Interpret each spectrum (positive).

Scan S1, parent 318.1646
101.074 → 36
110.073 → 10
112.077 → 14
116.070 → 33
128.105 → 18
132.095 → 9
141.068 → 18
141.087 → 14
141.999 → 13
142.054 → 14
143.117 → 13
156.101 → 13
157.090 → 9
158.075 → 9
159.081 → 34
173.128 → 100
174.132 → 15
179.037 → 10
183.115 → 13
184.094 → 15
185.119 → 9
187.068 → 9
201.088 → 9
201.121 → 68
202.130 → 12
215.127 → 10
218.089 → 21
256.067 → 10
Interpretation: C13H24N3O6+; most likely C13H23N3O6 as [M+H]+. No structure assigned. This scan alone may not settle the call. tR 0.9 min.
Assigned peaks: 112.077: C6H10NO+; 116.070: C5H10NO2+; 128.105: C7H14NO+; 141.068: C11H9+; 143.117: C7H15N2O+; 156.101: C8H14NO2+; 159.081: C11H11O+; 173.128: C8H17N2O2+; 185.119: C10H17O3+; 201.088: C8H13N2O4+; 201.121: C9H17N2O3+; 215.127: C11H19O4+
Candidates for C13H23N3O6 [M+H]+, with the chance of each: Asp-Ala-Ile, CCC(C)C(NC(=O)C(C)NC(=O)C(N)CC(=O)O)C(=O)O, p=0.11; Asp-Ala-Leu, CC(C)CC(NC(=O)C(C)NC(=O)C(N)CC(=O)O)C(=O)O, p=0.10; Gly-Glu-Leu, CC(C)CC(NC(=O)C(CCC(=O)O)NC(=O)CN)C(=O)O, p=0.09; Gly-Glu-Ile, CCC(C)C(NC(=O)C(CCC(=O)O)NC(=O)CN)C(=O)O, p=0.06; Ala-Asp-Leu, CC(C)CC(NC(=O)C(CC(=O)O)NC(=O)C(C)N)C(=O)O, p=0.03; something else, p=0.61

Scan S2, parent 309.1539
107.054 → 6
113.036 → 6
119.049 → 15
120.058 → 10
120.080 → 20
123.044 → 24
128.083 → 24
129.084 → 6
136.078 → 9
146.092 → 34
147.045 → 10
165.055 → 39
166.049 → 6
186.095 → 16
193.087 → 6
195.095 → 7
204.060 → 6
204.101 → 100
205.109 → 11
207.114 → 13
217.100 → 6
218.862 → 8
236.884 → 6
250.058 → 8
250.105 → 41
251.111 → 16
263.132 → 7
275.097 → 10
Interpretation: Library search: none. Candidate ion formulas, none certain: C14H21N4O4+ (75% of fragment height). tR 1.0 min.

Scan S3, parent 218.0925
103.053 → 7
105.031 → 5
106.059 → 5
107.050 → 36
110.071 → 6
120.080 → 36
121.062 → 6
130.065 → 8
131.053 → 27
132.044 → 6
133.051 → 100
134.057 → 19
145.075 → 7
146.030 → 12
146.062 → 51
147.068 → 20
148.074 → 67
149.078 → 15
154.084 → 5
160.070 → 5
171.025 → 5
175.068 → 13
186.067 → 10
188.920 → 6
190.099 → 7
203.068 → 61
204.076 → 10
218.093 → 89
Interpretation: Tentatively CN1C(=N)NC(=O)C1=Cc1ccc(O)cc1 (C11H11N3O2, [M+H]+). tR 1.1 min.
Assigned peaks: 103.053: C8H7+; 107.050: C7H7O+; 110.071: C5H8N3+; 120.080: C8H10N+ (loss of C3H2N2O2); 130.065: C9H8N+ (loss of C2H4N2O2); 132.044: C8H6NO+ (loss of C3H6N2O); 145.075: C9H9N2+ (loss of C2H3NO2); 148.074: C9H10NO+ (loss of C2H2N2O); 186.067: C10H8N3O+ (loss of CH4O); 190.099: C10H12N3O+ (loss of CO); 204.076: C10H10N3O2+ (loss of CH2); 218.093: C11H12N3O2+ (precursor)
Candidates for C11H11N3O2 [M+H]+, with the chance of each: CN1C(=N)NC(=O)C1=Cc1ccc(O)cc1, p=0.69; something else, p=0.31

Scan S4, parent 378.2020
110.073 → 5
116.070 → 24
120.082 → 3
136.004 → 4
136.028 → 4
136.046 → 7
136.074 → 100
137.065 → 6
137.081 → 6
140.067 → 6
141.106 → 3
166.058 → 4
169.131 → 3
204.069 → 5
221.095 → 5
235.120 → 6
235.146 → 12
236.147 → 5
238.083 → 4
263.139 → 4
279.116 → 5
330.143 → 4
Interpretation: [M+H]+ of C19H27N3O5; probably Tyr-Val-Pro, CC(C)C(NC(=O)C(N)Cc1ccc(O)cc1)C(=O)N1CCCC1C(=O)O or a near isomer. tR 2.1 min.
Assigned peaks: 116.070: C5H10NO2+; 136.074: C8H10NO+; 137.081: C5H13O4+; 221.095: C16H13O+; 263.139: C14H19N2O3+
Candidates for C19H27N3O5 [M+H]+, with the chance of each: Tyr-Val-Pro, CC(C)C(NC(=O)C(N)Cc1ccc(O)cc1)C(=O)N1CCCC1C(=O)O, p=0.75; something else, p=0.25

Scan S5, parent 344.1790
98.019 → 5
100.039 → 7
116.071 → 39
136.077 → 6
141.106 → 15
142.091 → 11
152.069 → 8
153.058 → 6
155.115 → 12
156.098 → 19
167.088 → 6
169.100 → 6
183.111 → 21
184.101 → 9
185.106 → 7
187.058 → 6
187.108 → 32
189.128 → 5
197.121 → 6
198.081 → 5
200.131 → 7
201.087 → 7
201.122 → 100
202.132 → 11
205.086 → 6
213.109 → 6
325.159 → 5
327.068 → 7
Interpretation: Tentative composition C15H26N3O6+. This spectrum alone may not be enough to confirm it. tR 2.4 min.
Assigned peaks: 100.039: C4H6NO2+; 116.071: C5H10NO2+; 136.077: C8H10NO+; 152.069: C8H10NO2+; 169.100: C13H13+; 183.111: C9H15N2O2+; 185.106: C12H13N2+; 187.108: C8H15N2O3+; 189.128: C13H17O+; 201.087: C8H13N2O4+; 201.122: C9H17N2O3+; 202.132: C12H16N3+; 205.086: C12H13O3+

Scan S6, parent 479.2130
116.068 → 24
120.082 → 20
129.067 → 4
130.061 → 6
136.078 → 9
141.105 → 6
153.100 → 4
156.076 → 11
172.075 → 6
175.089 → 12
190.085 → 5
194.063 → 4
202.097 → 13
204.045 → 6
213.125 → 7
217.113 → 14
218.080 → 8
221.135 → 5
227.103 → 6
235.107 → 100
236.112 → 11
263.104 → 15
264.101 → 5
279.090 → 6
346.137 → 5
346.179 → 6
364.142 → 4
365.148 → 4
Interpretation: C22H31N4O8+; most likely C22H30N4O8 as [M+H]+. No structure assigned. tR 2.6 min.
Assigned peaks: 120.082: C8H10N+; 129.067: C5H9N2O2+; 130.061: C4H8N3O2+; 153.100: C8H13N2O+; 156.076: C6H10N3O2+; 172.075: C11H10NO+; 190.085: C11H12NO2+; 202.097: C11H12N3O+; 218.080: C12H12NO3+; 227.103: C10H15N2O4+; 235.107: C12H15N2O3+; 279.090: C8H15N4O7+; 346.137: C17H20N3O5+
Candidates for C22H30N4O8 [M+H]+, with the chance of each: CC(O)C(NC(=O)C(Cc1ccccc1)NC(=O)C(N)CC(=O)O)C(=O)N1CCCC1C(=O)O (in silico), p=0.21; something else, p=0.79

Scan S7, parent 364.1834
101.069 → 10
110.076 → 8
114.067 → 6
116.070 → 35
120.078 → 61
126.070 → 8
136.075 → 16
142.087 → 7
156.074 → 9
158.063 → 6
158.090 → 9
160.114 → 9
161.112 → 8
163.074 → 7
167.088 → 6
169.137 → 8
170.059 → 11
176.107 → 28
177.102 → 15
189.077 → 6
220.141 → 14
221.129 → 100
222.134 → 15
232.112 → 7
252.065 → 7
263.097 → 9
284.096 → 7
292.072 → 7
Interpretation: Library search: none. No formula scored well. Small ions: 116.070 C5H10NO2+, 101.069 C4H9N2O+. tR 2.7 min.

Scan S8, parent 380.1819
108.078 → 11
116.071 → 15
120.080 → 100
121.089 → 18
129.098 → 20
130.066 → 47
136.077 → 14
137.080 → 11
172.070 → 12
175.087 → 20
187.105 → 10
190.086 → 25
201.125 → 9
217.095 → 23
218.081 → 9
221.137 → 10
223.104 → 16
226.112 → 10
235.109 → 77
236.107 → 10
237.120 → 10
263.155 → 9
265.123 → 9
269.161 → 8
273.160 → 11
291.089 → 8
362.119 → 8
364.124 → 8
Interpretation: Tentative composition C18H26N3O6+. This scan alone may not settle the call. tR 2.9 min.
Assigned peaks: 116.071: C5H10NO2+; 120.080: C8H10N+; 130.066: C9H8N+; 136.077: C8H10NO+; 137.080: C5H13O4+; 172.070: C6H10N3O3+; 175.087: C10H11N2O+; 187.105: C8H15N2O3+; 190.086: C11H12NO2+; 217.095: C12H13N2O2+; 218.081: C12H12NO3+; 221.137: C10H21O5+; 236.107: C16H14NO+; 273.160: C16H21N2O2+; 291.089: C15H15O6+ (loss of C3H11N3)
Candidates for C18H25N3O6 [M+H]+, with the chance of each: Asp-Phe-Val, CC(C)C(NC(=O)C(Cc1ccccc1)NC(=O)C(N)CC(=O)O)C(=O)O, p=0.22; Phe-Asp-Val, CC(C)C(NC(=O)C(CC(=O)O)NC(=O)C(N)Cc1ccccc1)C(=O)O, p=0.06; something else, p=0.72

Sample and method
Source given for the study: animalia
MS platform: maXis
Preparation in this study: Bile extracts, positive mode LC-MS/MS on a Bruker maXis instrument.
Method: positive mode LC-MS/MS, maXis
Material: bile
Data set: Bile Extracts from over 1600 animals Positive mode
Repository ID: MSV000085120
